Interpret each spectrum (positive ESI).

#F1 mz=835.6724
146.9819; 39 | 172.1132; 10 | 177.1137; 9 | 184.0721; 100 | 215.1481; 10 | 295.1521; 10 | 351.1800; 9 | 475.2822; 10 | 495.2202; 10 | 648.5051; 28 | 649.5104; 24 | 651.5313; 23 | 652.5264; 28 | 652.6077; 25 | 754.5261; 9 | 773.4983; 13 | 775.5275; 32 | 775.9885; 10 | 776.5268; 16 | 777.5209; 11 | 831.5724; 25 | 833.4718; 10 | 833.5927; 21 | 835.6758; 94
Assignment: Tentative composition C49H92N2O6P+. This scan alone may not settle the call. Elutes at 627 s.

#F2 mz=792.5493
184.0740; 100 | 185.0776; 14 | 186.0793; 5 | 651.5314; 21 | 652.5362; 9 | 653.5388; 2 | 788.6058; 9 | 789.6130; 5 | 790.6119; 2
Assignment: Tentative composition C45H79NO8P+. Likely class: Glycerophospholipids. This scan alone may not settle the call. Estimated probability 0.89. Elutes at 563 s.

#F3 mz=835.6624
86.0971; 8 <C5H12N+> | 89.0589; 7 | 146.9833; 12 <C2H5NaO4P+> | 184.0738; 100 | 185.0793; 7 | 191.1326; 4 | 433.2468; 3 | 629.5537; 3 | 648.5012; 6 | 649.5037; 9 | 650.5767; 6 | 651.5266; 15 | 652.5330; 7 | 652.5965; 16 | 653.5965; 5 | 772.4914; 6 | 773.4915; 4 | 774.5674; 8 | 775.5237; 22 | 776.5250; 5 | 776.5901; 21 | 777.5964; 12 <C43H83N2NaO6P+ (C4H10 lost)> | 778.5884; 4 | 831.5699; 12 | 832.5707; 16 | 833.5857; 7 | 833.6348; 6 | 835.6548; 24
Assignment: Tentative composition C47H93N2NaO6P+. Likely class: Sphingolipids. This scan alone may not settle the call. Estimated probability 0.88. Elutes at 594 s.

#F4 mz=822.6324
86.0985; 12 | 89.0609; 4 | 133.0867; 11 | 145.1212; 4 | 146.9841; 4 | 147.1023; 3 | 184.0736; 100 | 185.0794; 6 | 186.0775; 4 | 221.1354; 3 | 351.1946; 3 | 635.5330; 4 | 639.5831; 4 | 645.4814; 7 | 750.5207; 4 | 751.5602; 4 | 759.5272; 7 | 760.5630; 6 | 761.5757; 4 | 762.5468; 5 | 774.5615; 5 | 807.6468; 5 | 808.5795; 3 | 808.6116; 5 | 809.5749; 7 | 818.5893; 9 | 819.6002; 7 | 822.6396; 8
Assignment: Tentative composition C48H89NO7P+. Likely class: Glycerophospholipids. Estimated probability 0.88. Elutes at 518 s.

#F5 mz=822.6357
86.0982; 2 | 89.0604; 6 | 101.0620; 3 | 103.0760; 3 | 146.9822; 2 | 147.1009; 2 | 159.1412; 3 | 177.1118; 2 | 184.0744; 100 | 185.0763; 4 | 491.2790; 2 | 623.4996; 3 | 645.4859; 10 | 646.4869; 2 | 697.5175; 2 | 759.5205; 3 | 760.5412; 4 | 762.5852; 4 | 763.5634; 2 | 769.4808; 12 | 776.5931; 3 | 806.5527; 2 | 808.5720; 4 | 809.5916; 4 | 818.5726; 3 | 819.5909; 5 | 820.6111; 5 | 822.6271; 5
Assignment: Likely the lipid PC O-40:5 (C48H88NO7P, [M+H]+). Estimated probability 0.79. Elutes at 551 s.

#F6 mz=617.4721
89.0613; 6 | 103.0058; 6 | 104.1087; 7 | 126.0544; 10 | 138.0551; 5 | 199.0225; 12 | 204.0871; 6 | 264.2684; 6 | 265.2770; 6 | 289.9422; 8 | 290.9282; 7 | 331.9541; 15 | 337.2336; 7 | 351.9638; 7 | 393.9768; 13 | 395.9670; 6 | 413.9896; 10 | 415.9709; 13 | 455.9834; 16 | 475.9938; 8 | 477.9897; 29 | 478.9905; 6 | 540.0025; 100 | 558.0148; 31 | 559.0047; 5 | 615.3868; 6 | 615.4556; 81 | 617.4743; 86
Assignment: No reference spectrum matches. No formula scored well. By mass alone: 104.1087 C5H14NO+, 89.0613 C4H9O2+. Elutes at 537 s.

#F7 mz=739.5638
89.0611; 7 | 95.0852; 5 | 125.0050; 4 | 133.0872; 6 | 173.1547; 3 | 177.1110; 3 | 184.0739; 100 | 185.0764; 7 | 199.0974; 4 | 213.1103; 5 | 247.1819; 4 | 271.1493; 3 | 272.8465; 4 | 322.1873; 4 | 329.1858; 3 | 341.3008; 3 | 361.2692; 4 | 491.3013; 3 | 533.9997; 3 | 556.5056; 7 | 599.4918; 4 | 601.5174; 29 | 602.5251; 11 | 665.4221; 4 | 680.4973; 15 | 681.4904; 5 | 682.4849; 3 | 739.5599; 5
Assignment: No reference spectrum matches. No formula scored well. Losses from the precursor: C3H9N to 680.4973. By mass alone: 89.0611 C4H9O2+. Elutes at 565 s.

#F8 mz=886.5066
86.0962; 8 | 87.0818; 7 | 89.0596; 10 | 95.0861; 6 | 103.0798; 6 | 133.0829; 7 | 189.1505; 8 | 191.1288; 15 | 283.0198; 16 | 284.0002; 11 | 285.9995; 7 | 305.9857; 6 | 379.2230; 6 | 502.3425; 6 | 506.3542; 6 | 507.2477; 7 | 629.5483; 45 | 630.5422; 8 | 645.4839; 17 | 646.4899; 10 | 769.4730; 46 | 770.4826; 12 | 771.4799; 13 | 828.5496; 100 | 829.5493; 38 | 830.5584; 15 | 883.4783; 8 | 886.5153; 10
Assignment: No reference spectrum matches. No formula scored well. By mass alone: 95.0861 C7H11+, 89.0596 C4H9O2+, 87.0818 C5H11O+, 86.0962 C5H12N+. Elutes at 556 s.

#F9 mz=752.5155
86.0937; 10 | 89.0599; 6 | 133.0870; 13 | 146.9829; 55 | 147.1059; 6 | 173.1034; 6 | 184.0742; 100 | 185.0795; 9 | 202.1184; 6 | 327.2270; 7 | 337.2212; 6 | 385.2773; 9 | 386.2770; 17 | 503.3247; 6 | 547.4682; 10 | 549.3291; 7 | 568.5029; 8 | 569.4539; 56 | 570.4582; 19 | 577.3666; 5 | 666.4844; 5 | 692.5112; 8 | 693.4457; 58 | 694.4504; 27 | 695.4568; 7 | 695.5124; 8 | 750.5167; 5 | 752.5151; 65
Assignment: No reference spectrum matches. No formula scored well. By mass alone: 89.0599 C4H9O2+. Elutes at 510 s.

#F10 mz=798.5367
86.0950; 4 | 120.9682; 3 | 145.0997; 2 | 146.9822; 7 <C2H5NaO4P+> | 164.0073; 5 | 177.1167; 3 | 184.0747; 100 | 185.0782; 4 | 186.0839; 4 | 307.3016; 2 | 357.2249; 2 | 385.2668; 4 | 599.5002; 2 | 621.4863; 14 | 653.5488; 8 | 654.5526; 6 | 655.5544; 5 | 657.5113; 2 | 745.4768; 13 | 755.4967; 8 | 756.5026; 3 | 794.6036; 2 | 796.5225; 3 | 796.6160; 4 | 798.5314; 14
Assignment: Tentative composition C45H78NNaO7P+. Likely class: Glycerophospholipids. This ion alone may not settle the call. Estimated probability 0.90. Elutes at 612 s.

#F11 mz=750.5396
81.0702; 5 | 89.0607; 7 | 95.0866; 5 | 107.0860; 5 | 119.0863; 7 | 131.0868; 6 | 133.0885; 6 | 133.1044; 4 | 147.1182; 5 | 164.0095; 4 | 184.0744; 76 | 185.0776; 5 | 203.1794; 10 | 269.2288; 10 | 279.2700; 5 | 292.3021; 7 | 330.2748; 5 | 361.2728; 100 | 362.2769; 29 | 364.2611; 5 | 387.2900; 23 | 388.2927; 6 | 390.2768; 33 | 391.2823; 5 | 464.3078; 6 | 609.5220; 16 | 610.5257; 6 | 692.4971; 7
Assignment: Composition C43H77NO7P+; not identified further. Elutes at 541 s.

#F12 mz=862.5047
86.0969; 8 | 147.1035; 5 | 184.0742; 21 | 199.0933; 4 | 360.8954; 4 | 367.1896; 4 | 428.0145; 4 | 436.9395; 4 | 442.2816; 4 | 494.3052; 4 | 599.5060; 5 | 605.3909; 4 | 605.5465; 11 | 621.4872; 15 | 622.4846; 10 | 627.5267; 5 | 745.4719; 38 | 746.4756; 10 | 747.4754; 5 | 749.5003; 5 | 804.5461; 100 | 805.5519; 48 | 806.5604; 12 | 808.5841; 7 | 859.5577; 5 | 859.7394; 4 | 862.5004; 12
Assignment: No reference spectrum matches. No formula scored well. By mass alone: 147.1035 C7H15O3+, 86.0969 C5H12N+. Elutes at 601 s.

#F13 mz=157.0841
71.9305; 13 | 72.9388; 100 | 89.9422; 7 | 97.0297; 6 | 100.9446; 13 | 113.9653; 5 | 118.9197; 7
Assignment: Reads as inorganic or metal-containing ion. Estimated probability 0.80. Elutes at 749 s.

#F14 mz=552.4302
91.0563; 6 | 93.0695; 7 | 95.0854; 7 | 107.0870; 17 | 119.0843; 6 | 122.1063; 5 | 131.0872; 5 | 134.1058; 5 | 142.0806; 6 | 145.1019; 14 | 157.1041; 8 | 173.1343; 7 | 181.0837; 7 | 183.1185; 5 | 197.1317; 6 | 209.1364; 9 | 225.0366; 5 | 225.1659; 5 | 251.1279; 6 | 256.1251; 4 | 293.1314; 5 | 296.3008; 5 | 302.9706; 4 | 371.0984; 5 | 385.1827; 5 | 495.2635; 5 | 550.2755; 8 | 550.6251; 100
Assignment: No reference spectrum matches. No formula scored well. By mass alone: 173.1343 C13H17+, 145.1019 C11H13+, 131.0872 C10H11+, 107.0870 C8H11+. Elutes at 616 s.

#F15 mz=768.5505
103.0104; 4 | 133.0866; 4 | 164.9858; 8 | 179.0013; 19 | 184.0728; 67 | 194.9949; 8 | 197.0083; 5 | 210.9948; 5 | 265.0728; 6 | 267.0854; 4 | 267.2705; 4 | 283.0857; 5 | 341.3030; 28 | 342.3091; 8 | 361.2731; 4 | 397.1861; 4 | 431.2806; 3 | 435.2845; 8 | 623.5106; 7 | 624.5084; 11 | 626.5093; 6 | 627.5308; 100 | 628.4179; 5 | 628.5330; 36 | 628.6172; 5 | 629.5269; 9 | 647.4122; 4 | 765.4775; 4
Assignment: Composition C43H79NO8P+; not identified further. Elutes at 629 s.

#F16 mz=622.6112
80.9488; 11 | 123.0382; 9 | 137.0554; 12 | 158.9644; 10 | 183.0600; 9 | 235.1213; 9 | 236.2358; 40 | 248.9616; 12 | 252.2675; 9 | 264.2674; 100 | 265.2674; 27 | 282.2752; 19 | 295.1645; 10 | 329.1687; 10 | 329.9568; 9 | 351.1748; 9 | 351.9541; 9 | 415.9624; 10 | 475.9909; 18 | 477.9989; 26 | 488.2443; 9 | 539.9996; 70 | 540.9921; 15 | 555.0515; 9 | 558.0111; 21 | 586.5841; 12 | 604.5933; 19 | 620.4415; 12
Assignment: Tentative composition C40H80NO3+. Elutes at 705 s.

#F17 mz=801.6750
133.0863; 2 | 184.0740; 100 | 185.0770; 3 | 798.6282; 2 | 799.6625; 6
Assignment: A weak lead: SM 41:2;O2, C46H91N2O6P, [M+H]+. The selected precursor is its M+2 isotope peak. Estimated probability 0.69. Elutes at 552 s.

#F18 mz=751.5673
86.0980; 5 <C5H12N+> | 89.0614; 4 | 95.0878; 2 | 99.1174; 3 | 103.0774; 2 | 133.0893; 5 | 145.1256; 3 | 146.9833; 2 | 147.1026; 4 | 177.1090; 4 | 184.0741; 100 | 185.0764; 8 | 215.1449; 3 | 361.2729; 3 | 385.2718; 3 | 387.2841; 3 | 568.5098; 15 <C36H67NNaO2+> | 569.4617; 4 | 569.5134; 8 | 570.5135; 3 | 607.5057; 2 | 609.5206; 6 | 610.5269; 3 | 625.3839; 3 | 692.4978; 16 | 693.5027; 9 <C37H71N2NaO6P+ (C4H10 lost)> | 749.4431; 49 | 751.5733; 25 <C41H81N2NaO6P+ precursor>
Assignment: Tentative composition C41H81N2NaO6P+. This scan alone may not settle the call. Estimated probability 0.70. Elutes at 526 s.

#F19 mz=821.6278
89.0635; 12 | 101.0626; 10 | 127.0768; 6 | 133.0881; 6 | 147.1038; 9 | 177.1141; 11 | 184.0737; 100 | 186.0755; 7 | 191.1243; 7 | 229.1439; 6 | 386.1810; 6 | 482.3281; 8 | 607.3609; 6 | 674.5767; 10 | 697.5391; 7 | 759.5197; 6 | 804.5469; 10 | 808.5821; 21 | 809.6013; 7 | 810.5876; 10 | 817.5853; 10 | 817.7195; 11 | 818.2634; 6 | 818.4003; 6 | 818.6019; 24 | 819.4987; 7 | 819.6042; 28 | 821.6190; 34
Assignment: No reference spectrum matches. No formula scored well. By mass alone: 147.1038 C7H15O3+, 133.0881 C6H13O3+, 127.0768 C7H11O2+. Elutes at 549 s.

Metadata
Species: Homo sapiens
MS platform: maXis
Material: blood serum
Clinical group: inflammatory bowel disease
Project: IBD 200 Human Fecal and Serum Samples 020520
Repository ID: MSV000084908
